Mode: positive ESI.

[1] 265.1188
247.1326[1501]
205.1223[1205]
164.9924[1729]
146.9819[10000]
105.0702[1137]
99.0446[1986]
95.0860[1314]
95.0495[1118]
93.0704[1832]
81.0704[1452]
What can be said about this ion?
Ion formula C13H17N2O4+; adduct and structure open. Class: Carboxylic acids and derivatives. A better scan would help confirm this. (p = 0.98). Retention time: 1.1 min.
Assigned peaks: 81.0704 C6H9+ | 93.0704 C7H9+ | 95.0495 C6H7O+ | 95.0860 C7H11+ | 99.0446 C5H7O2+ | 105.0702 C8H9+

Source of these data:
Source given for the study: chemicals
Mass spectrometer: Q Exactive Plus
Material: phenylacetyl L-glutamine
Time: 45 min
Dose: 100 uM
Setting: Floor surface
Study: Swabbing Project Massive Documents data
Keywords: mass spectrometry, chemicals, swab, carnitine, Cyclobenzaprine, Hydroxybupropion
